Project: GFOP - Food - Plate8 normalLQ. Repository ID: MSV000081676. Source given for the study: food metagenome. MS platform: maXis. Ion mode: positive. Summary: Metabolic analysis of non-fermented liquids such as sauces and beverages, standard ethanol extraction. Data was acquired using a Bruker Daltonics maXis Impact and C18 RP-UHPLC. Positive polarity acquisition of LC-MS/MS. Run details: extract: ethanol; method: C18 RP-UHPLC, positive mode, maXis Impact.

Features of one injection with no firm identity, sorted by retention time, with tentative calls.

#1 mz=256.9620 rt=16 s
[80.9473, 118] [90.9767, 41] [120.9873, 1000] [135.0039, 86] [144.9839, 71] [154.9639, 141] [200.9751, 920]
Reads as inorganic or metal-containing ion. Estimated probability 0.80.

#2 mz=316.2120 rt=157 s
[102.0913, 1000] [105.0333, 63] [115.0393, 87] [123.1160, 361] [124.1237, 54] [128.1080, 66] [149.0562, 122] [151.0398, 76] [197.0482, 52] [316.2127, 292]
Ion C16H30NO5+, likely [M+H]+ of C16H29NO5; structure open. Class: Fatty Acyls. Estimated probability 0.87.
Ranked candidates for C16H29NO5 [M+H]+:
  COC(=O)CCC(=O)OCCN1C(C)(C)CC(O)CC1(C)C: 0.21
  COC(=O)CCC(=O)OC1CC(C)(C)N(CCO)C(C)(C)C1 (in silico): 0.06
  other: 0.73
Peak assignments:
  102.0913 = C5H12NO+
  105.0333 = C7H5O+
  115.0393 = C5H7O3+
  123.1160 = C9H15+ (loss of C7H15NO5)
  128.1080 = C7H14NO+ (loss of C9H16O4)
  151.0398 = C8H7O3+ (loss of C8H23NO2)
  316.2127 = C16H30NO5+ (precursor)

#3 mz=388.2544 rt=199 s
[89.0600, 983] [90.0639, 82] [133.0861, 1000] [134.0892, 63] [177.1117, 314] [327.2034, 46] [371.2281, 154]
Likely Octaethylene glycol, OCCOCCOCCOCCOCCOCCOCCOCCO (C16H34O9, [M+NH4]+). Class: Organooxygen compounds. Estimated probability 0.89.
Ranked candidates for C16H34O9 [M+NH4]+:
  Octaethylene glycol, OCCOCCOCCOCCOCCOCCOCCOCCO: 0.89
  other: 0.11
Peak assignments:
  89.0600 = C4H9O2+ (*CCOCCO)
  327.2034 = C14H31O8+ (*OCCOCCOCCOCCOCCOCCOCCO)
  371.2281 = C16H35O9+ (loss of NH3)

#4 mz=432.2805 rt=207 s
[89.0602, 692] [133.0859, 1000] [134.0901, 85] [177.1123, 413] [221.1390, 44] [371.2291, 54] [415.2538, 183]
Likely Nonaethylene glycol, OCCOCCOCCOCCOCCOCCOCCOCCOCCO (C18H38O10, [M+NH4]+). Class: Organooxygen compounds. Estimated probability 0.87.
Ranked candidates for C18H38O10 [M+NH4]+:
  Nonaethylene glycol, OCCOCCOCCOCCOCCOCCOCCOCCOCCO: 0.87
  other: 0.13
Peak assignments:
  89.0602 = C4H9O2+ (*CCOCCO)
  221.1390 = C10H21O5+ (*CCOCCOCCOCCOCCO)
  371.2291 = C16H35O9+ (*OCCOCCOCCOCCOCCOCCOCCOCCO)
  415.2538 = C18H39O10+ (loss of NH3)

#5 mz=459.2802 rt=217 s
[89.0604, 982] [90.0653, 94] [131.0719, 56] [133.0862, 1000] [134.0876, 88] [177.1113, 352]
Likely decaethylene glycol, OCCOCCOCCOCCOCCOCCOCCOCCOCCOCCO (C20H42O11, [M+H]+). Class: Organooxygen compounds. Estimated probability 0.90.
Ranked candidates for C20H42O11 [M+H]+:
  decaethylene glycol, OCCOCCOCCOCCOCCOCCOCCOCCOCCOCCO: 0.90
  other: 0.10
Peak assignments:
  89.0604 = C4H9O2+ (*CCOCCO)

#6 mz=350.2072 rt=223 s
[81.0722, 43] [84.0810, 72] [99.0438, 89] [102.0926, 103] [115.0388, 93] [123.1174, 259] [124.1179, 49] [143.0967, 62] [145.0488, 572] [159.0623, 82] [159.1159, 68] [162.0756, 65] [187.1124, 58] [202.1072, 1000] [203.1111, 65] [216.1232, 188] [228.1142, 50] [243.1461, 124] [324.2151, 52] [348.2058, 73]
Fragments with one fitting formula: 123.1174 C9H15+, 115.0388 C5H7O3+, 84.0810 C5H10N+. Ranked ion formulas (unconfirmed): C18H28N3O4+ 0.32. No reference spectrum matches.

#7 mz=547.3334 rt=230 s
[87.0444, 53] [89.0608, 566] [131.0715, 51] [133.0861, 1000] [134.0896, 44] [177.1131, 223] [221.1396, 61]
Tentatively dodecaethylene glycol, OCCOCCOCCOCCOCCOCCOCCOCCOCCOCCOCCOCCO (C24H50O13, [M+H]+). Class: Organooxygen compounds. A better scan would help confirm this. Estimated probability 0.66.
Ranked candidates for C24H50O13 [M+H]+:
  dodecaethylene glycol, OCCOCCOCCOCCOCCOCCOCCOCCOCCOCCOCCOCCO: 0.66
  other: 0.34
Peak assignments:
  87.0444 = C4H7O2+
  89.0608 = C4H9O2+
  221.1396 = C10H21O5+

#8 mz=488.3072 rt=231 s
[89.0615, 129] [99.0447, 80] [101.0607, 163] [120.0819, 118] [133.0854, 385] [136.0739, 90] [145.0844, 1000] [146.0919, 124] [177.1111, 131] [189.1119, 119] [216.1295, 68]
Fragments with one fitting formula: 146.0919 C5H12N3O2+, 120.0819 C8H10N+, 101.0607 C5H9O2+, 99.0447 C5H7O2+. No formula scored well. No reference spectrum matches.

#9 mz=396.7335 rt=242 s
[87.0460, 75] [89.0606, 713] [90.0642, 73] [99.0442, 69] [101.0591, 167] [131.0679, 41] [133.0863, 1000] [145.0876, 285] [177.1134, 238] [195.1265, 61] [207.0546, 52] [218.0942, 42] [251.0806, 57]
Fragments with one fitting formula: 89.0606 C4H9O2+. Often a marker: 89.0606 (polyethylene glycol unit); isomers are possible. No formula scored well. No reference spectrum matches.

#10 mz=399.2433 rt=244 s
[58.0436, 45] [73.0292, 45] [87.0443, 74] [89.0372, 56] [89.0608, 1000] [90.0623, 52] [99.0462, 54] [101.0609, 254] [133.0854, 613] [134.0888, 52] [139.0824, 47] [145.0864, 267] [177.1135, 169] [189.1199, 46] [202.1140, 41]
Fragments with one fitting formula: 145.0864 C7H13O3+, 89.0608 C4H9O2+, 87.0443 C4H7O2+. Often a marker: 89.0608 (polyethylene glycol unit); isomers are possible. No formula scored well. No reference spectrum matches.

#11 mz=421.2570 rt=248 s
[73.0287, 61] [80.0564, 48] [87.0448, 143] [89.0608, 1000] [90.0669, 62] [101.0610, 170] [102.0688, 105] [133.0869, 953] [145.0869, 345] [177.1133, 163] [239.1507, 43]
Fragments with one fitting formula: 145.0869 C7H13O3+, 89.0608 C4H9O2+, 87.0448 C4H7O2+, 73.0287 C3H5O2+. Often a marker: 89.0608 (polyethylene glycol unit); isomers are possible. No formula scored well. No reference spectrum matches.

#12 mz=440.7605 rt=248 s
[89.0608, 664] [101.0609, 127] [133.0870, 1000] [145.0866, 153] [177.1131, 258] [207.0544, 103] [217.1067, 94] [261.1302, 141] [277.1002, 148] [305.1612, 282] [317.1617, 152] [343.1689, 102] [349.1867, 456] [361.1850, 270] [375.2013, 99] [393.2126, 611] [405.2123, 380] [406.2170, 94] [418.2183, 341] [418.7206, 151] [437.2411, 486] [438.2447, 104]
Fragments with one fitting formula: 145.0866 C7H13O3+. No formula scored well. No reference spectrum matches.

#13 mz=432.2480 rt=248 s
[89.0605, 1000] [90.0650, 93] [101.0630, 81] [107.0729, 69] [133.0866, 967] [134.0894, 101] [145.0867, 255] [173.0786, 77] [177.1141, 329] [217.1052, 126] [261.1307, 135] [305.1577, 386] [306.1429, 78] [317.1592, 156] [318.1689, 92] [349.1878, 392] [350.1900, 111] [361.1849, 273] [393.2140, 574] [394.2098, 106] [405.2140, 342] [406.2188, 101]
Fragments with one fitting formula: 145.0867 C7H13O3+, 89.0605 C4H9O2+. Often a marker: 89.0605 (polyethylene glycol unit); isomers are possible. No formula scored well. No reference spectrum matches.

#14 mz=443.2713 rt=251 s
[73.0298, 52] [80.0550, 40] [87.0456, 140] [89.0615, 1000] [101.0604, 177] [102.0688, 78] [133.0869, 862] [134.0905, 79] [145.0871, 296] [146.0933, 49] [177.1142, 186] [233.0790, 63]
Fragments with one fitting formula: 145.0871 C7H13O3+, 101.0604 C5H9O2+. No formula scored well. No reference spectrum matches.

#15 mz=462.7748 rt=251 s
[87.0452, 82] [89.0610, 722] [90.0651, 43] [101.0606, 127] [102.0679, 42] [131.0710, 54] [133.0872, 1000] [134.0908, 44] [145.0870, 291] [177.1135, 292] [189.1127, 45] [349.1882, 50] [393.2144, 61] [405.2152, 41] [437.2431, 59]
Fragments with one fitting formula: 145.0870 C7H13O3+, 131.0710 C6H11O3+, 101.0606 C5H9O2+, 87.0452 C4H7O2+. No formula scored well. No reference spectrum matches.

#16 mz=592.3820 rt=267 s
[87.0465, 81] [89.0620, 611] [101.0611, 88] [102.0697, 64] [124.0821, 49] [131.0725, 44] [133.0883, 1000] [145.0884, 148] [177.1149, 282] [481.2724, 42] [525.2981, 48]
Tentative composition C33H54NO8+. A better scan would help confirm this. Estimated probability 0.53.
Peak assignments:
  145.0884 = C10H11N+•

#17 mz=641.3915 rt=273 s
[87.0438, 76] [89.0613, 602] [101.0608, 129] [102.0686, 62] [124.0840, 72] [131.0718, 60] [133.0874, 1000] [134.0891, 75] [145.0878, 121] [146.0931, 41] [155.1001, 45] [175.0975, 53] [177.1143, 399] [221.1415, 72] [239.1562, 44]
Fragments with one fitting formula: 101.0608 C5H9O2+, 87.0438 C4H7O2+. No formula scored well. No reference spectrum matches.

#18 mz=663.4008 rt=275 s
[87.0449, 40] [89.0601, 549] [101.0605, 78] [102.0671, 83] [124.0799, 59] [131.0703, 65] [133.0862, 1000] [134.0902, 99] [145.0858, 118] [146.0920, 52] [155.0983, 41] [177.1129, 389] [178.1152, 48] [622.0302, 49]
Fragments with one fitting formula: 101.0605 C5H9O2+, 89.0601 C4H9O2+. Often a marker: 89.0601 (polyethylene glycol unit); isomers are possible. No formula scored well. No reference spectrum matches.

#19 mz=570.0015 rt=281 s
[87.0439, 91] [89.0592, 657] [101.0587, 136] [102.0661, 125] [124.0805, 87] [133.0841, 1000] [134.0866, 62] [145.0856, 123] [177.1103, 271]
Fragments with one fitting formula: 102.0661 C3H8N3O+, 89.0592 C4H9O2+, 87.0439 C4H7O2+. Often a marker: 89.0592 (polyethylene glycol unit); isomers are possible. No formula scored well. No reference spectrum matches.

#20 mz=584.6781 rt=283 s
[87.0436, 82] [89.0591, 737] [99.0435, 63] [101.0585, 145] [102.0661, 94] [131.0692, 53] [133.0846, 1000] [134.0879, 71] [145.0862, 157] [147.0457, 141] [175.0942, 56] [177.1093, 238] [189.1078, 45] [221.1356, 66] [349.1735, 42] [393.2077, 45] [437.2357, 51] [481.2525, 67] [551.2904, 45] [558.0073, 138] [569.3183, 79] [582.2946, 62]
Fragments with one fitting formula: 102.0661 C3H8N3O+, 89.0591 C4H9O2+, 87.0436 C4H7O2+. Often a marker: 89.0591 (polyethylene glycol unit); isomers are possible. No formula scored well. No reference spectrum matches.

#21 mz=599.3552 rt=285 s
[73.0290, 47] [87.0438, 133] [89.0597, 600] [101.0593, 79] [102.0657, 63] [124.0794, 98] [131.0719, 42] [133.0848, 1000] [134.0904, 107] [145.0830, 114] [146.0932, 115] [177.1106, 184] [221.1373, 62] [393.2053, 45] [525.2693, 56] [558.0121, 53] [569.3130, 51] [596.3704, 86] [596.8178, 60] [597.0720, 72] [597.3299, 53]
Fragments with one fitting formula: 102.0657 C3H8N3O+, 89.0597 C4H9O2+, 87.0438 C4H7O2+. Often a marker: 89.0597 (polyethylene glycol unit); isomers are possible. No formula scored well. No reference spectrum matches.

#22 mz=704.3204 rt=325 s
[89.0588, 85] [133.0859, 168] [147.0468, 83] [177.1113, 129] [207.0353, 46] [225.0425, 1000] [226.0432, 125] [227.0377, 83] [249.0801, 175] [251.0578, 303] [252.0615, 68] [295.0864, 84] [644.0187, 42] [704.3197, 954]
Reads as siloxane background ion. Estimated probability 0.95.
